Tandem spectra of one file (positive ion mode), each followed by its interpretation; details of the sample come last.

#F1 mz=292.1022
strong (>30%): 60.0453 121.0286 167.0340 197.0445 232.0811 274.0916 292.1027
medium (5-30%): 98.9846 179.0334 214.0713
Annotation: Ion formula C11H18NO8+; adduct and structure open. Estimated probability 1.00. RT 13.7 min.
Peak formulas, by exact mass: 60.0453 C2H6NO+; 121.0286 C7H5O2+; 167.0340 C8H7O4+; 179.0334 C9H7O4+; 197.0445 C9H9O5+ (loss of C2H9NO3); 214.0713 C9H12NO5+ (loss of C2H6O3); 232.0811 C9H14NO6+ (loss of C2H4O2); 292.1027 C11H18NO8+ (precursor)

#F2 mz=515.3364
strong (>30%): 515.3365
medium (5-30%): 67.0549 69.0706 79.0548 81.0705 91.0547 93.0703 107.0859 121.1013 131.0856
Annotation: Best ion formula, uncertain: C31H47O6+. Estimated probability 0.77. RT 10.1 min.
Peak formulas, by exact mass: 67.0549 C5H7+; 69.0706 C5H9+; 79.0548 C6H7+; 81.0705 C6H9+; 91.0547 C7H7+; 93.0703 C7H9+; 107.0859 C8H11+; 121.1013 C9H13+; 131.0856 C10H11+; 515.3365 C31H47O6+ (precursor)

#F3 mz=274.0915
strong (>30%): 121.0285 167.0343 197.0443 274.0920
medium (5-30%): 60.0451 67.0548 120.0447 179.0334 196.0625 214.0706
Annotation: Ion C11H16NO7+, likely [M+H-2H2O]+ of C11H19NO9; structure open. Estimated probability 0.86. RT 15.5 min.
Peak formulas, by exact mass: 60.0451 C2H6NO+; 67.0548 C5H7+; 120.0447 C7H6NO+; 121.0285 C7H5O2+; 167.0343 C8H7O4+; 179.0334 C9H7O4+ (loss of C2H9NO3); 197.0443 C9H9O5+ (loss of C2H7NO2); 214.0706 C9H12NO5+ (loss of C2H4O2); 274.0920 C11H16NO7+ (precursor)
Chance of each structure: 0.30 N-acetylneuraminate, CC(=O)NC1C(O)CC(O)(C(=O)O)OC1C(O)C(O)CO as [M+H-2H2O]+; 0.21 5-N-Acetyl-2-deoxy-2,3-didehydro-neuraminic acid, CC(=O)NC1C(O)C=C(C(=O)O)OC1C(O)C(O)CO as [M+H-H2O]+; 0.04 N-acetyl-2,7-anhydro-alpha-neuraminic acid, CC(=O)NC1C(O)CC2(C(=O)O)OC(C(O)CO)C1O2 as [M+H-H2O]+; 0.04 CC(=O)NC1C2CC(O)(OC1C(O)C(O)CO)C(=O)O2 as [M+H-H2O]+; 0.41 not listed

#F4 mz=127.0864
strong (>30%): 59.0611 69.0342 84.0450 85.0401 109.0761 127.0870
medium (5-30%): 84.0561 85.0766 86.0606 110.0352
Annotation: Ion C6H11N2O+, likely [M+H]+ of C6H10N2O; structure open. Estimated probability 0.82. RT 20.0 min.
Peak formulas, by exact mass: 59.0611 C2H7N2+ (loss of C4H4O); 69.0342 C4H5O+ (loss of C2H6N2); 84.0450 C4H6NO+ (loss of C2H5N); 85.0401 C3H5N2O+ (loss of C3H6); 85.0766 C4H9N2+ (loss of C2H2O); 86.0606 C4H8NO+ (loss of C2H3N); 109.0761 C6H9N2+ (loss of H2O); 127.0870 C6H11N2O+ (precursor)
Chance of each structure for C6H10N2O [M+H]+: 0.09 2,4-dimethyl-4,5-dihydro-1H-pyrimidin-6-one, CC1=NC(C)CC(=O)N1; 0.05 2,5-dimethyl-4,5-dihydro-1H-pyrimidin-6-one, CC1=NCC(C)C(=O)N1; 0.86 not listed

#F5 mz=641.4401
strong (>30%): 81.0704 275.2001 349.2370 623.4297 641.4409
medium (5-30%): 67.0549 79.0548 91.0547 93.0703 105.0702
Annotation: Ion C39H61O7+, likely [M+H]+ of C39H60O7; structure open. Estimated probability 0.70. RT 10.9 min.
Peak formulas, by exact mass: 67.0549 C5H7+; 79.0548 C6H7+; 81.0704 C6H9+; 91.0547 C7H7+; 93.0703 C7H9+; 105.0702 C8H9+; 275.2001 C18H27O2+; 349.2370 C21H33O4+; 623.4297 C39H59O6+ (loss of H2O); 641.4409 C39H61O7+ (precursor)
Chance of each structure for C39H60O7 [M+H]+: 0.13 CCC=CCC1C(=O)C=CC1CCCCCCCC(=O)OCC(CO)OC(=O)CCCCCCCC1C=CC(=O)C1CC=CCC (in silico); 0.04 CCC=CCC1C(=O)C=CC1CCCCCCCC(=O)OCC(O)COC(=O)CCCCCCCC1C=CC(=O)C1CC=CCC (in silico); 0.83 not listed

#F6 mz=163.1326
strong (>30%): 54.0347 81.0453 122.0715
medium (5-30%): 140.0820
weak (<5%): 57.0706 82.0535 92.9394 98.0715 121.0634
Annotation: Best ion formula, uncertain: C8H19O3+. Much of the strong signal is not assigned to this ion. RT 18.5 min.

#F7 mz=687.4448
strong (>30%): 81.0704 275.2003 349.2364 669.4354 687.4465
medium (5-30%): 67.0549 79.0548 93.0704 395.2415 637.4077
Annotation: Best ion formula, uncertain: C40H63O9+. Estimated probability 0.52. RT 10.3 min.
Peak formulas, by exact mass: 67.0549 C5H7+; 79.0548 C6H7+; 81.0704 C6H9+; 93.0704 C7H9+; 275.2003 C18H27O2+; 669.4354 C40H61O8+ (loss of H2O); 687.4465 C40H63O9+ (precursor)

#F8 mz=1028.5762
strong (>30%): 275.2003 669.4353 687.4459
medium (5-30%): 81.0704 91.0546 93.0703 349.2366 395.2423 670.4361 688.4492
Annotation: By mass alone: 93.0703 C7H9+, 91.0546 C7H7+, 81.0704 C6H9+. RT 10.3 min.

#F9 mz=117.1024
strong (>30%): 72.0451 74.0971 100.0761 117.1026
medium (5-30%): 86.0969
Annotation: [M+H]+ of C5H12N2O, probably 1,1-diethylurea, CCN(CC)C(N)=O. Class: Organic carbonic acids and derivatives. Estimated probability 0.75. RT 18.3 min.
Peak formulas, by exact mass: 72.0451 C3H6NO+ (loss of C2H7N); 74.0971 C4H12N+ (loss of HNCO); 100.0761 C5H10NO+ (loss of NH3); 117.1026 C5H13N2O+ (precursor)
Chance of each structure for C5H12N2O [M+H]+: 0.75 1,1-diethylurea, CCN(CC)C(N)=O; 0.25 not listed

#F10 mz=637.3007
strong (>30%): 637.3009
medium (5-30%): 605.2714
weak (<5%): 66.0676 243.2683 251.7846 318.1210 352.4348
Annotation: Best ion formula, uncertain: C37H41N4O6+. RT 14.7 min.

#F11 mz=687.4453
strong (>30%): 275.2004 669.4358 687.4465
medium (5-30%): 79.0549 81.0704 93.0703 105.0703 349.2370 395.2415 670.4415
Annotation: Best ion formula, uncertain: C40H63O9+. Estimated probability 0.52. RT 11.3 min.
Peak formulas, by exact mass: 79.0549 C6H7+; 81.0704 C6H9+; 93.0703 C7H9+; 105.0703 C8H9+; 275.2004 C18H27O2+; 349.2370 C21H33O4+; 669.4358 C40H61O8+ (loss of H2O); 687.4465 C40H63O9+ (precursor)

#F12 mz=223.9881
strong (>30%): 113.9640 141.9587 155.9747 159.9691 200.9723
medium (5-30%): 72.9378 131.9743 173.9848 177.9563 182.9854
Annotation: Likely inorganic or metal-containing ion. Estimated probability 0.80. RT 14.9 min.

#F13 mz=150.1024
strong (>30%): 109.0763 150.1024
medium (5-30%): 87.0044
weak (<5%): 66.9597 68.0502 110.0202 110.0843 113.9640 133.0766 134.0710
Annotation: Ion formula C8H12N3+; adduct and structure open. A better scan would help confirm this. Estimated probability 0.98. RT 19.9 min.
Peak formulas, by exact mass: 68.0502 C4H6N+ (loss of C4H6N2); 109.0763 C6H9N2+ (loss of C2H3N); 133.0766 C8H9N2+ (loss of NH3); 134.0710 C7H8N3+ (loss of CH4); 150.1024 C8H12N3+ (precursor)

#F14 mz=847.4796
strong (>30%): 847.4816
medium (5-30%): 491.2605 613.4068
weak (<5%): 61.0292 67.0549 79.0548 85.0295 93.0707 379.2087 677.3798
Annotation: Best ion formula, uncertain: C44H72NaO14+. Estimated probability 0.65. RT 12.2 min.
Peak formulas, by exact mass: 61.0292 C2H5O2+; 67.0549 C5H7+; 79.0548 C6H7+; 85.0295 C4H5O2+; 93.0707 C7H9+; 379.2087 C19H32NaO6+; 613.4068 C35H58NaO7+; 847.4816 C44H72NaO14+ (precursor)
Chance of each structure for C44H72O14 [M+Na]+: 0.49 CCC(=O)OC(CC=C(C)C(=O)OC)C(C)C(OC(C)=O)C(CC(C)C(OC(=O)CC(C)C)C1CC(C)CC2(CC(C)CC(C(O)C(C)=O)O2)O1)OC(=O)CC(C)C; 0.51 not listed

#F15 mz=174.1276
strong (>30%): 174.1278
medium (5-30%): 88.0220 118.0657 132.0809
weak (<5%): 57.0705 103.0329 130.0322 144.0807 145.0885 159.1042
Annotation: [M+H]+ of C12H15N; probably 2,2,4-Trimethyl-1,2-dihydroquinoline, CC1=CC(C)(C)Nc2ccccc21 or a near isomer. Estimated probability 0.84. RT 14.8 min.
Peak formulas, by exact mass: 57.0705 C4H9+; 118.0657 C8H8N+ (loss of C4H8); 132.0809 C9H10N+ (loss of C3H6); 144.0807 C10H10N+ (loss of C2H6); 145.0885 C10H11N+•; 159.1042 C11H13N+•; 174.1278 C12H16N+ (precursor)
Chance of each structure for C12H15N [M+H]+: 0.44 2,2,4-Trimethyl-1,2-dihydroquinoline, CC1=CC(C)(C)Nc2ccccc21; 0.56 not listed

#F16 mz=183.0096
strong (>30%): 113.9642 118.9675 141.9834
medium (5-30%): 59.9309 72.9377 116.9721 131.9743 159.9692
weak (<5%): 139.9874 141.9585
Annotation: Likely inorganic or metal-containing ion. Estimated probability 0.80. RT 17.1 min.

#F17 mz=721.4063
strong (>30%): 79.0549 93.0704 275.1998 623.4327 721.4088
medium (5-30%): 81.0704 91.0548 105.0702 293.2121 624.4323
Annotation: Precursor loses H3PO4 to 623.4327. By mass alone: 105.0702 C8H9+, 93.0704 C7H9+, 91.0548 C7H7+, 81.0704 C6H9+, 79.0549 C6H7+. Often a marker: 91.0548 (benzyl or tropylium); isomers are possible. RT 15.0 min.

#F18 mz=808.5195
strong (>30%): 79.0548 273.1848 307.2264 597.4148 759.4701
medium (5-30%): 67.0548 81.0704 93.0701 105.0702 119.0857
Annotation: Best ion formula, uncertain: C44H74NO12+. Estimated probability 0.63. RT 14.5 min.
Peak formulas, by exact mass: 67.0548 C5H7+; 79.0548 C6H7+; 81.0704 C6H9+; 93.0701 C7H9+; 105.0702 C8H9+; 119.0857 C9H11+; 273.1848 C18H25O2+; 307.2264 C19H31O3+; 597.4148 C37H57O6+; 759.4701 C43H67O11+ (loss of CH7NO)

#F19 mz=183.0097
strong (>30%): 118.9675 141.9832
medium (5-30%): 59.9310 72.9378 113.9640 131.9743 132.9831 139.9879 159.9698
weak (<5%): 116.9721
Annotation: Likely inorganic or metal-containing ion. Estimated probability 0.80. RT 19.3 min.

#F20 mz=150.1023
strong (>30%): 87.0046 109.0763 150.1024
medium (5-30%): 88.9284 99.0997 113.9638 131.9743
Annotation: Best ion formula, uncertain: C8H12N3+. This spectrum alone may not be enough to confirm it. RT 18.5 min.

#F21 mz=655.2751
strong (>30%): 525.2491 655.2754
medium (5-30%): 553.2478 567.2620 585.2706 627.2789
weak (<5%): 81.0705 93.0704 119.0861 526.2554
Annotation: By mass alone: 119.0861 C9H11+, 93.0704 C7H9+, 81.0705 C6H9+. RT 12.6 min.

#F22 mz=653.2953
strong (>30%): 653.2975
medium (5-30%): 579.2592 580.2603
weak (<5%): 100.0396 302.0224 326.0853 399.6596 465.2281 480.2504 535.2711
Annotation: Ion formula C37H41N4O7+; adduct and structure open. A better scan would help confirm this. RT 15.5 min.

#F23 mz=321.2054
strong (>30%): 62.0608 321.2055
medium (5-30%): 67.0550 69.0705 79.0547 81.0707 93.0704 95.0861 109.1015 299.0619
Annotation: Ion formula C19H29O4+; adduct and structure open. RT 10.7 min.

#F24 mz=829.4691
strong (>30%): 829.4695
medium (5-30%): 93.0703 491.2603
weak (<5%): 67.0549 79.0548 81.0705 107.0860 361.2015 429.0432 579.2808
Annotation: Best ion formula, uncertain: C44H70NaO13+. Estimated probability 0.74. RT 12.9 min.
Peak formulas, by exact mass: 67.0549 C5H7+; 79.0548 C6H7+; 81.0705 C6H9+; 93.0703 C7H9+; 107.0860 C8H11+; 361.2015 C21H29O5+; 579.2808 C30H43O11+; 829.4695 C44H70NaO13+ (precursor)

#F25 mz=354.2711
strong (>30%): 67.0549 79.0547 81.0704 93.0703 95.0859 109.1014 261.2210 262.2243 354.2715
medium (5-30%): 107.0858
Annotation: By mass alone: 109.1014 C8H13+, 107.0858 C8H11+, 95.0859 C7H11+, 93.0703 C7H9+, 81.0704 C6H9+, 79.0547 C6H7+. RT 9.8 min.

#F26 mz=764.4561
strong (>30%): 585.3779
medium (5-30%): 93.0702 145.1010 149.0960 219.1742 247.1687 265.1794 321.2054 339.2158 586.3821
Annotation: Ion C41H66NO12+, likely [M+NH4]+ of C41H62O12; structure open. Estimated probability 0.77. RT 9.8 min.
Peak formulas, by exact mass: 93.0702 C7H9+; 145.1010 C11H13+; 149.0960 C10H13O+; 219.1742 C15H23O+; 265.1794 C16H25O3+; 585.3779 C35H53O7+
Chance of each structure for C41H62O12 [M+NH4]+: 0.12 CCC=CCC1C(=O)C=CC1CCCCCC(=O)OCC(COC1OC(CO)C(O)C(O)C1O)OC(=O)CCCCCC1C=CC(=O)C1CC=CCC (in silico); 0.88 not listed

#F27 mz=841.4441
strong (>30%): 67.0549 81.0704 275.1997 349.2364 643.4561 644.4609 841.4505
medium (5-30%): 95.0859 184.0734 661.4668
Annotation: By mass alone: 95.0859 C7H11+, 81.0704 C6H9+, 67.0549 C5H7+. RT 11.5 min.

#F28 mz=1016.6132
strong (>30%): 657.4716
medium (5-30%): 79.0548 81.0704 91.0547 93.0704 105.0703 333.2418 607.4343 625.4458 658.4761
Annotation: Best ion formula, uncertain: C52H90NO18+. Estimated probability 0.65. RT 11.4 min.
Peak formulas, by exact mass: 79.0548 C6H7+; 81.0704 C6H9+; 91.0547 C7H7+; 93.0704 C7H9+; 105.0703 C8H9+; 625.4458 C39H61O6+; 657.4716 C40H65O7+

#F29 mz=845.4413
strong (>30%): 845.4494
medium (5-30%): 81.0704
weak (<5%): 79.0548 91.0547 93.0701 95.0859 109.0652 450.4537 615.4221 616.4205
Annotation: By mass alone: 109.0652 C7H9O+, 95.0859 C7H11+, 93.0701 C7H9+, 91.0547 C7H7+, 81.0704 C6H9+, 79.0548 C6H7+. Often a marker: 91.0547 (benzyl or tropylium); isomers are possible. RT 11.4 min.

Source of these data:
Study design: Arabidopsis Col-0 plants were locally inoculated with avirulent or virulent Pseudomonas syringae, or MgCl2 as control, to induce systemic acquired resistance. Metabolomics of local infected leaves and uninfected distal leaves was compared.
Run type: pooled QC
Data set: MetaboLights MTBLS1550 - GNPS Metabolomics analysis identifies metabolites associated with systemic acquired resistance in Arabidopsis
